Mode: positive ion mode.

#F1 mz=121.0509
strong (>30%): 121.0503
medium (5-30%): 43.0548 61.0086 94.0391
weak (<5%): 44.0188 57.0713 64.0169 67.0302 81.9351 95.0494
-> Tentative composition C5H5N4+. This spectrum alone may not be enough to confirm it. Eluted at 49 s.

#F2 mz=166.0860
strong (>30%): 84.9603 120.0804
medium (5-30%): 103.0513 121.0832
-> Tentative composition C9H12NO2+. This spectrum alone may not be enough to confirm it. Eluted at 835 s.
Possible structures (probability): Cinnamic acid, O=C(O)C=Cc1ccccc1 as [M+NH4]+, p=19%; Phenylalanine, NC(Cc1ccccc1)C(=O)O as [M+H]+, p=5%; not listed, p=76%
Assigned peaks: 120.0804 C8H10N+ loss of CH2O2

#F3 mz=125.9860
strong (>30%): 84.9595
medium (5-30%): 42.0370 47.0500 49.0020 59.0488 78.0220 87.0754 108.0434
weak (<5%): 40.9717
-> No annotation. Eluted at 961 s.

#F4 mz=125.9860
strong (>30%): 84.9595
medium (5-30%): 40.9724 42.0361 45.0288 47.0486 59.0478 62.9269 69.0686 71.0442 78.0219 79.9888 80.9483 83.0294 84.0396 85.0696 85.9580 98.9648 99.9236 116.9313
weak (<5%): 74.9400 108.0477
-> No confident match or formula. Eluted at 1006 s.

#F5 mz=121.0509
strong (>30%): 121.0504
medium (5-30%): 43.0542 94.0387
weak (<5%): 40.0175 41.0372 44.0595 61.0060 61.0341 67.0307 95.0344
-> Ion formula C5H5N4+; adduct and structure open. Eluted at 1014 s.

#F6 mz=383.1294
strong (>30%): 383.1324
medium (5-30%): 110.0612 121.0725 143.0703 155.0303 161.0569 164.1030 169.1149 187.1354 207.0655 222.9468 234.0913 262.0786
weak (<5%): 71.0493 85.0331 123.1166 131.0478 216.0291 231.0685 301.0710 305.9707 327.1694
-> Small ions: 143.0703 C7H11O3+, 123.1166 C9H15+. Eluted at 1088 s.

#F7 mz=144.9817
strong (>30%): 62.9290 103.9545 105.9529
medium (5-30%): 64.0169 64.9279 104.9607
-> Likely inorganic or metal-containing ion. Eluted at 1962 s.

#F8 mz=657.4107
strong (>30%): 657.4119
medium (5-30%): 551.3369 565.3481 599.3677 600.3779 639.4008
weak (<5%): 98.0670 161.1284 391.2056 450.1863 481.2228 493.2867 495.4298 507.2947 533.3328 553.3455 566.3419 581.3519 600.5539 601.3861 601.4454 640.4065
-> Precursor loses H2O to 639.4008. Tentative formulas, best first: C37H57N2O8+ (79% of fragment height). The first would be C37H56N2O8 as [M+H]+. Assuming C37H57N2O8+: assigned ions: 639.4008 C37H55N2O7+, 601.3861 C34H53N2O7+, 599.3677 C34H51N2O7+, 566.3419 C34H48NO6+, 553.3455 C29H49N2O8+, 551.3369 C34H47O6+, 507.2947 C28H43O8+, 495.4298 C33H55N2O+, 493.2867 C26H41N2O7+, 391.2056 C17H31N2O8+, 161.1284 C7H17N2O2+. Eluted at 2002 s.

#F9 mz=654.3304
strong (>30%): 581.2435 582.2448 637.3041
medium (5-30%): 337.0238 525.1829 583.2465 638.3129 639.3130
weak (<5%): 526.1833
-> Tentative composition C33H54NO8P2+. This spectrum alone may not be enough to confirm it. Eluted at 2087 s.
Possible structures for C33H50O8P2 [M+NH4]+ (probability): CC(C)(C)c1ccc(OP2(=O)OCC3(CO2)COP(=O)(Oc2ccc(C(C)(C)C)cc2C(C)(C)C)OC3)c(C(C)(C)C)c1, p=30%; not listed, p=70%
Assigned peaks: 581.2435 C29H43O8P2+ loss of C4H11N; 637.3041 C33H51O8P2+ loss of NH3; 638.3129 C33H52O8P2+•

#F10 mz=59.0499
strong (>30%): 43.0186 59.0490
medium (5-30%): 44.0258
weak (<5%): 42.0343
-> Ion formula C3H7O+; adduct and structure open. Eluted at 2141 s.
Possible structures for C3H6O [M+H]+ (probability): Propanal, CCC=O, p=17%; acetone, CC(C)=O, p=11%; Allyl alcohol, C=CCO, p=8%; Propylene oxide, CC1CO1, p=8%; Methyl vinyl ether, C=COC, p=4%; not listed, p=52%
Assigned peaks: 43.0186 C2H3O+ loss of CH4; 59.0490 precursor

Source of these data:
Sample origin: Fraxinus excelsior
Mass spectrometer: 6520 Q-TOF LC/MS (Agilent)
Study design: Untargeted leaf metabolomics of ash (Fraxinus excelsior) trees with low or high susceptibility to ash dieback caused by Hymenoscyphus fraxineus. Five tolerant and five susceptible genotypes were each sampled in triplicate to find discriminating features such as iridoid glycosides.
Health: high susceptibility to ash dieback
Material: leaf
Genotype: tree genotype J
Extract: 80% methanol
Dataset: MetaboLights MTBLS372 - GNPS Metabolomic profiling of Fraxinus excelsior genotypes tolerant or susceptible to ash dieback disease reveals changes in iridoid glycosides
